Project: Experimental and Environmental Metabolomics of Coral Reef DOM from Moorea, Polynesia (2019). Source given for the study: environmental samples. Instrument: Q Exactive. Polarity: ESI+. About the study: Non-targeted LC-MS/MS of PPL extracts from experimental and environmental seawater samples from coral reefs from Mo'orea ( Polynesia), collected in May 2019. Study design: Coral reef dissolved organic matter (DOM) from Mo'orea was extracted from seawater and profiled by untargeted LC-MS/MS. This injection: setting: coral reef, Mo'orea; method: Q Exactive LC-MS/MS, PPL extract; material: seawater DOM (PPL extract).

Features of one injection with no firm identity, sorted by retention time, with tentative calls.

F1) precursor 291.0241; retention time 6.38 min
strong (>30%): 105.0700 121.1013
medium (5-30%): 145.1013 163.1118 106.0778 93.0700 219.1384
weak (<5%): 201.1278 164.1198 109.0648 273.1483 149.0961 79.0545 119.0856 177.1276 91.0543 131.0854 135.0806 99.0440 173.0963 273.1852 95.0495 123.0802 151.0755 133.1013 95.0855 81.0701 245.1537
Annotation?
Unknown.

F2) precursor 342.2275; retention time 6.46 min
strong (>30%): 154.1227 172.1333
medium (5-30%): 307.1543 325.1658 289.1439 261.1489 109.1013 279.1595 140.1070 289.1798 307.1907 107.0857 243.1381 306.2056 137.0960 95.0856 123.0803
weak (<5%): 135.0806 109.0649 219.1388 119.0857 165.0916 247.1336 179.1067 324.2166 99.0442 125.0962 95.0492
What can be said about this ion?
C18H32NO5+; most likely C18H31NO5 as [M+H]+. No structure assigned. (p = 0.90).
Peaks:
324.2166 = C18H30NO4+ loss of H2O
307.1907 = C18H27O4+ loss of H2O + NH3
306.2056 = C18H28NO3+ loss of 2 H2O
289.1798 = C18H25O3+ loss of 2 H2O + NH3
279.1595 = C16H23O4+ loss of C2H9NO
261.1489 = C16H21O3+ loss of C2H11NO2
247.1336 = C15H19O3+ loss of C3H13NO2
243.1381 = C16H19O2+ loss of C2H13NO3
179.1067 = C11H15O2+ loss of C7H17NO3
172.1333 = C9H18NO2+ loss of C9H14O3
165.0916 = C10H13O2+ loss of C8H19NO3
154.1227 = C9H16NO+ loss of C9H16O4
140.1070 = C8H14NO+
137.0960 = C9H13O+
135.0806 = C9H11O+
119.0857 = C9H11+
109.1013 = C8H13+
109.0649 = C7H9O+
107.0857 = C8H11+
99.0442 = C5H7O2+
95.0856 = C7H11+

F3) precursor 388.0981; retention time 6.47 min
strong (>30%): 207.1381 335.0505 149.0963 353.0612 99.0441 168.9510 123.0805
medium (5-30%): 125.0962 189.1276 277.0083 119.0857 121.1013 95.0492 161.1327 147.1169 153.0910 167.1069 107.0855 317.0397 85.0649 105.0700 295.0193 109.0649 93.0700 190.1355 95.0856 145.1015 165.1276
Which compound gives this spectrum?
Tentative formulas, best first: C17H23ClNO5S+ (100% of fragment height). Precursor loses H2O + NH3 to 353.0612. Low-mass fragments fit 167.1069 C10H15O2+, 165.1276 C11H17O+, 161.1327 C12H17+, 153.0910 C9H13O2+, 149.0963 C10H13O+, 147.1169 C11H15+, 145.1015 C11H13+, 125.0962 C8H13O+, 119.0857 C9H11+, 109.0649 C7H9O+, 107.0855 C8H11+, 105.0700 C8H9+, 99.0441 C5H7O2+, 95.0856 C7H11+, 95.0492 C6H7O+, 93.0700 C7H9+, 85.0649 C5H9O+.

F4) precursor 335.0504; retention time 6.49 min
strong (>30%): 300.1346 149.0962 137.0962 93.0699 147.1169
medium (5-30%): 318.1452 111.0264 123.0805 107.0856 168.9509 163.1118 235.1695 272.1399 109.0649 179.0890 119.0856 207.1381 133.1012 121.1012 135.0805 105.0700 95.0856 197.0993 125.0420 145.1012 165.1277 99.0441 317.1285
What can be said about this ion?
Low-mass fragments fit 133.1012 C10H13+, 119.0856 C9H11+, 109.0649 C7H9O+, 107.0856 C8H11+, 105.0700 C8H9+, 99.0441 C5H7O2+, 95.0856 C7H11+, 93.0699 C7H9+.

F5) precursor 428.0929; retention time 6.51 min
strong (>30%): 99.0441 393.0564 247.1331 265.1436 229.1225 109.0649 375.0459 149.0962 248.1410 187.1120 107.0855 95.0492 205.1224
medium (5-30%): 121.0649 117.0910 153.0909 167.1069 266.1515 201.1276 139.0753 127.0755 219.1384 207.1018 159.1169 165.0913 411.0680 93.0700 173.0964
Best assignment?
Precursor loses H2O + NH3 to 393.0564. Low-mass fragments fit 167.1069 C10H15O2+, 165.0913 C10H13O2+, 159.1169 C12H15+, 149.0962 C10H13O+, 127.0755 C7H11O2+, 121.0649 C8H9O+, 117.0910 C6H13O2+, 109.0649 C7H9O+, 107.0855 C8H11+, 99.0441 C5H7O2+, 95.0492 C6H7O+, 93.0700 C7H9+.

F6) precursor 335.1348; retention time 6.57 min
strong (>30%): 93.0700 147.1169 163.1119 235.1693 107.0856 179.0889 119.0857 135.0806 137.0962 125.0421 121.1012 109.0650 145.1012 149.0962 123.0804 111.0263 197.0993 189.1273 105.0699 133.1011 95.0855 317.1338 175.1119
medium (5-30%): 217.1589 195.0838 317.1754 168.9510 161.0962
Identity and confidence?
Tentative formulas, best first: C15H27O4S2+ (100% of fragment height). Low-mass fragments fit 163.1119 C11H15O+, 149.0962 C10H13O+, 147.1169 C11H15+, 145.1012 C11H13+, 137.0962 C9H13O+, 135.0806 C9H11O+, 133.1011 C10H13+, 119.0857 C9H11+, 109.0650 C7H9O+, 107.0856 C8H11+, 105.0699 C8H9+, 95.0855 C7H11+, 93.0700 C7H9+.

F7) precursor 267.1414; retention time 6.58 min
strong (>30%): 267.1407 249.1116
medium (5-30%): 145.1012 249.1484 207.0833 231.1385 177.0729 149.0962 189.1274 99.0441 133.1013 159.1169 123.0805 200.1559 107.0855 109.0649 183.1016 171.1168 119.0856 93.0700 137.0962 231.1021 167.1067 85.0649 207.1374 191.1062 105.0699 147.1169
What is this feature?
Ion formula probably C15H23O2S+. The call may need more than this one scan. (p = 0.59).
Peaks:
267.1407 = C15H23O2S+ precursor
231.1385 = C15H19O2+ loss of H4S
207.1374 = C13H19O2+ loss of C2H4S
207.0833 = C12H15OS+ loss of C3H8O
200.1559 = C15H20+•
191.1062 = C12H15O2+ loss of C3H8S
189.1274 = C13H17O+ loss of C2H6OS
177.0729 = C11H13S+ loss of C4H10O2
171.1168 = C13H15+ loss of C2H8O2S
167.1067 = C10H15O2+ loss of C5H8S
159.1169 = C12H15+ loss of C3H8O2S
149.0962 = C10H13O+ loss of C5H10OS
147.1169 = C11H15+ loss of C4H8O2S
145.1012 = C11H13+ loss of C4H10O2S
137.0962 = C9H13O+ loss of C6H10OS
133.1013 = C10H13+ loss of C5H10O2S
119.0856 = C9H11+ loss of C6H12O2S
109.0649 = C7H9O+ loss of C8H14OS
107.0855 = C8H11+ loss of C7H12O2S
105.0699 = C8H9+ loss of C7H14O2S
99.0441 = C5H7O2+ loss of C10H16S
93.0700 = C7H9+ loss of C8H14O2S
85.0649 = C5H9O+ loss of C10H14OS

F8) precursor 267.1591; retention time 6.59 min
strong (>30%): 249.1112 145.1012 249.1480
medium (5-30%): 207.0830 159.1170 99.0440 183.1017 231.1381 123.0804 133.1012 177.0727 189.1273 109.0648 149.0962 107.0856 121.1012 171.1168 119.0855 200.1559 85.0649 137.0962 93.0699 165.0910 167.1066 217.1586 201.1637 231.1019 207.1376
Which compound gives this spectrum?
Ion formula C15H23O4+; adduct and structure open. (p = 0.98).
Candidates, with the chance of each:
19% CC1=COC2OC3(C)CCC4C(C)CCC1C24OO3 as [M+H]+
4% Dihydroartemisinin, CC1CCC2C(C)C(O)OC3OC4(C)CCC1C32OO4 as [M+H-H2O]+
4% Deoxyartemisinin, CC1CCC2C(C)C(=O)OC3OC4(C)CCC1C32O4 as [M+H]+
73% not listed
Peaks:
249.1480 = C15H21O3+ loss of H2O
231.1381 = C15H19O2+ loss of 2 H2O
207.1376 = C13H19O2+ loss of C2H4O2
189.1273 = C13H17O+ loss of C2H6O3
183.1017 = C10H15O3+ loss of C5H8O
171.1168 = C13H15+ loss of C2H8O4
167.1066 = C10H15O2+ loss of C5H8O2
165.0910 = C10H13O2+ loss of C5H10O2
159.1170 = C12H15+ loss of C3H8O4
149.0962 = C10H13O+ loss of C5H10O3
145.1012 = C11H13+ loss of C4H10O4
137.0962 = C9H13O+ loss of C6H10O3
133.1012 = C10H13+ loss of C5H10O4
119.0855 = C9H11+ loss of C6H12O4
109.0648 = C7H9O+ loss of C8H14O3
107.0856 = C8H11+ loss of C7H12O4
99.0440 = C5H7O2+ loss of C10H16O2
93.0699 = C7H9+ loss of C8H14O4
85.0649 = C5H9O+ loss of C10H14O3

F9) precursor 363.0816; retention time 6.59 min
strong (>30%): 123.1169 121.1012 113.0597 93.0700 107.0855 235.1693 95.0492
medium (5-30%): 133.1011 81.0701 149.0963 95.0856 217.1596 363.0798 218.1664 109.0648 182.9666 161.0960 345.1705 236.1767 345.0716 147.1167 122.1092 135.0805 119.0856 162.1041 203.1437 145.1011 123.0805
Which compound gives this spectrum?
Tentative formulas, best first: C19H20ClO3S+ (78% of fragment height). Precursor loses H2O to 345.0716. Low-mass fragments fit 149.0963 C10H13O+, 147.1167 C11H15+, 145.1011 C11H13+, 135.0805 C9H11O+, 133.1011 C10H13+, 123.1169 C9H15+, 119.0856 C9H11+, 113.0597 C6H9O2+, 109.0648 C7H9O+, 107.0855 C8H11+, 95.0856 C7H11+, 95.0492 C6H7O+, 93.0700 C7H9+, 81.0701 C6H9+.

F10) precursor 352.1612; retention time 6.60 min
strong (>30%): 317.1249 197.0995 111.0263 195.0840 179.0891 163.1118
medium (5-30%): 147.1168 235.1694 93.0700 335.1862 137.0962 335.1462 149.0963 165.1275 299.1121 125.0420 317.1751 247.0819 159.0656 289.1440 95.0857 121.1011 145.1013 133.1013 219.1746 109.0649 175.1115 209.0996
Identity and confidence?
Precursor loses H2O + NH3 to 317.1249. Low-mass fragments fit 159.0656 C7H11O4+, 149.0963 C10H13O+, 147.1168 C11H15+, 145.1013 C11H13+, 137.0962 C9H13O+, 133.1013 C10H13+, 109.0649 C7H9O+, 95.0857 C7H11+, 93.0700 C7H9+.

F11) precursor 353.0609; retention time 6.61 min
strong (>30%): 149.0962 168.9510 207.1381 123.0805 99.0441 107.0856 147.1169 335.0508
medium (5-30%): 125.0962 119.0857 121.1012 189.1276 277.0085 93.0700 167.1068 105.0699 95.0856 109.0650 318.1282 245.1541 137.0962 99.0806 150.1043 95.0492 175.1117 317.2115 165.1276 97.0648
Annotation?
Precursor loses H2O to 335.0508. Low-mass fragments fit 149.0962 C10H13O+, 147.1169 C11H15+, 137.0962 C9H13O+, 125.0962 C8H13O+, 119.0857 C9H11+, 109.0650 C7H9O+, 107.0856 C8H11+, 105.0699 C8H9+, 99.0806 C6H11O+, 99.0441 C5H7O2+, 97.0648 C6H9O+, 95.0856 C7H11+, 95.0492 C6H7O+, 93.0700 C7H9+.

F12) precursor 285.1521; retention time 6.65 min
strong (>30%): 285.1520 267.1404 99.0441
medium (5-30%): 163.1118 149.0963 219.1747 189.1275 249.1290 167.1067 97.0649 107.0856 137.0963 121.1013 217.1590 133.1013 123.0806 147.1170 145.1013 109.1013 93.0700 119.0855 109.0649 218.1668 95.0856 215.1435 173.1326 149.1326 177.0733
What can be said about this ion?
C15H25O3S+; most likely C15H24O3S as [M+H]+. No structure assigned. A better scan would help confirm this. (p = 0.84).
Peaks:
285.1520 = C15H25O3S+ precursor
219.1747 = C15H23O+ loss of H2O2S
218.1668 = C15H22O+•
217.1590 = C15H21O+ loss of H4O2S
215.1435 = C15H19O+ loss of H6O2S
189.1275 = C13H17O+ loss of C2H8O2S
173.1326 = C13H17+ loss of C2H8O3S
167.1067 = C10H15O2+ loss of C5H10OS
163.1118 = C11H15O+ loss of C4H10O2S
149.1326 = C11H17+ loss of C4H8O3S
149.0963 = C10H13O+ loss of C5H12O2S
147.1170 = C11H15+ loss of C4H10O3S
145.1013 = C11H13+ loss of C4H12O3S
137.0963 = C9H13O+ loss of C6H12O2S
133.1013 = C10H13+ loss of C5H12O3S
119.0855 = C9H11+ loss of C6H14O3S
109.1013 = C8H13+ loss of C7H12O3S
109.0649 = C7H9O+ loss of C8H16O2S
107.0856 = C8H11+ loss of C7H14O3S
99.0441 = C5H7O2+ loss of C10H18OS
97.0649 = C6H9O+ loss of C9H16O2S
95.0856 = C7H11+ loss of C8H14O3S
93.0700 = C7H9+ loss of C8H16O3S

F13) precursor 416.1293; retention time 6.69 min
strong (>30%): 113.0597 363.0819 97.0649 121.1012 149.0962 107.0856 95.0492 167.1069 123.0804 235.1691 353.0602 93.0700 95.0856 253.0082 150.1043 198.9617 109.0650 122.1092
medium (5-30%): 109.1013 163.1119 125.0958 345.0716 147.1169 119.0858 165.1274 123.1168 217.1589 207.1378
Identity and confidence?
Tentative formulas, best first: C12H28NNaO11P+ (100% of fragment height). Low-mass fragments fit 167.1069 C10H15O2+, 165.1274 C11H17O+, 163.1119 C11H15O+, 149.0962 C10H13O+, 147.1169 C11H15+, 125.0958 C8H13O+, 123.1168 C9H15+, 119.0858 C9H11+, 113.0597 C6H9O2+, 109.1013 C8H13+, 109.0650 C7H9O+, 107.0856 C8H11+, 97.0649 C6H9O+, 95.0856 C7H11+, 95.0492 C6H7O+, 93.0700 C7H9+.

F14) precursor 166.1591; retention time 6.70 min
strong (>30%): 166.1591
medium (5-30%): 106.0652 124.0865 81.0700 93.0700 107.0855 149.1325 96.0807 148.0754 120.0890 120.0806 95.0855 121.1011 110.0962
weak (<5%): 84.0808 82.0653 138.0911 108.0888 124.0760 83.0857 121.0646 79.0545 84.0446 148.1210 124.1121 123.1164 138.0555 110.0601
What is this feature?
Ion formula probably C11H20N+. Possibly formed in the source. (p = 0.75).
Peaks:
166.1591 = C11H20N+ precursor
149.1325 = C11H17+ loss of NH3
124.1121 = C8H14N+ loss of C3H6
123.1164 = C9H15+ loss of C2H5N
110.0962 = C7H12N+ loss of C4H8
107.0855 = C8H11+ loss of C3H9N
96.0807 = C6H10N+ loss of C5H10
95.0855 = C7H11+ loss of C4H9N
93.0700 = C7H9+ loss of C4H11N
84.0808 = C5H10N+ loss of C6H10
83.0857 = C6H11+ loss of C5H9N
82.0653 = C5H8N+ loss of C6H12
81.0700 = C6H9+ loss of C5H11N
79.0545 = C6H7+ loss of C5H13N

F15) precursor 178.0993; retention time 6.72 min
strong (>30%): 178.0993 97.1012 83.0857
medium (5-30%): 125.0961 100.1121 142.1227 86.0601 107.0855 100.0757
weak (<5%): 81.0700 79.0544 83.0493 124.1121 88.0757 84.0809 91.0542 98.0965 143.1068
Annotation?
[M+H]+ of C8H16ClNO; best candidate, uncertain: 8-chlorooctanamide, NC(=O)CCCCCCCCl. Likely class: Fatty Acyls. (p = 0.64).
Candidates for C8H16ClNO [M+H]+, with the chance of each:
64% 8-chlorooctanamide, NC(=O)CCCCCCCCl
36% not listed
Peaks:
178.0993 = C8H17ClNO+ precursor
142.1227 = C8H16NO+ loss of HCl
100.1121 = C6H14N+ loss of C2H3ClO
100.0757 = C5H10NO+ loss of C3H7Cl
97.1012 = C7H13+ loss of CH4ClNO
86.0601 = C4H8NO+ loss of C4H9Cl
83.0857 = C6H11+ loss of C2H6ClNO
81.0700 = C6H9+ loss of C2H8ClNO
79.0544 = C6H7+ loss of C2H10ClNO

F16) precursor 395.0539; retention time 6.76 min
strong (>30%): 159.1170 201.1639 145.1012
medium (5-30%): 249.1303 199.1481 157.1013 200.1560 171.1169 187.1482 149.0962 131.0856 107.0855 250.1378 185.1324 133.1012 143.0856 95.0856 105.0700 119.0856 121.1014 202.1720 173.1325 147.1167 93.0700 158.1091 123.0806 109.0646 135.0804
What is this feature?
Low-mass fragments fit 173.1325 C13H17+, 171.1169 C13H15+, 159.1170 C12H15+, 157.1013 C12H13+, 149.0962 C10H13O+, 147.1167 C11H15+, 145.1012 C11H13+, 143.0856 C11H11+, 135.0804 C9H11O+, 133.1012 C10H13+, 131.0856 C10H11+, 119.0856 C9H11+, 109.0646 C7H9O+, 107.0855 C8H11+, 105.0700 C8H9+, 95.0856 C7H11+, 93.0700 C7H9+.

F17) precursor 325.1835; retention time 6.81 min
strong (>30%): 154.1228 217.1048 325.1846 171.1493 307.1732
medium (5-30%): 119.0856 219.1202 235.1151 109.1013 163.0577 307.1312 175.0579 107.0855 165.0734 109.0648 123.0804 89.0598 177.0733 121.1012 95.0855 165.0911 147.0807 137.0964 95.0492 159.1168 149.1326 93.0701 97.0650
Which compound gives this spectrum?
Precursor loses H2O to 307.1732. Low-mass fragments fit 171.1493 C9H19N2O+, 165.0911 C10H13O2+, 159.1168 C12H15+, 154.1228 C9H16NO+, 149.1326 C11H17+, 137.0964 C9H13O+, 119.0856 C9H11+, 109.1013 C8H13+, 109.0648 C7H9O+, 107.0855 C8H11+, 97.0650 C6H9O+, 95.0855 C7H11+, 95.0492 C6H7O+, 93.0701 C7H9+, 89.0598 C4H9O2+.

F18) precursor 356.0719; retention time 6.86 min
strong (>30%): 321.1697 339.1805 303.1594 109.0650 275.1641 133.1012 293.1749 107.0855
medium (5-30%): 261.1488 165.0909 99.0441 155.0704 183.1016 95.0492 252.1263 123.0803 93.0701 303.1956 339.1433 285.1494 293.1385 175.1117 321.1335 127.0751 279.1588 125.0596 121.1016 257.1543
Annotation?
Low-mass fragments fit 155.0704 C8H11O3+, 133.1012 C10H13+, 127.0751 C7H11O2+, 125.0596 C7H9O2+, 109.0650 C7H9O+, 107.0855 C8H11+, 99.0441 C5H7O2+, 95.0492 C6H7O+, 93.0701 C7H9+.

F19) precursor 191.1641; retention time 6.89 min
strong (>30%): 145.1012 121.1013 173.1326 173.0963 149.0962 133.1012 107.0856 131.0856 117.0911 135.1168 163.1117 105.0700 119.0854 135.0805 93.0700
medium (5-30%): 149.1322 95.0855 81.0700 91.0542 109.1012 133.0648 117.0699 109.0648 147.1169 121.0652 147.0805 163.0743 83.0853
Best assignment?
Ion formula probably C10H23O3+. A better scan would help confirm this.
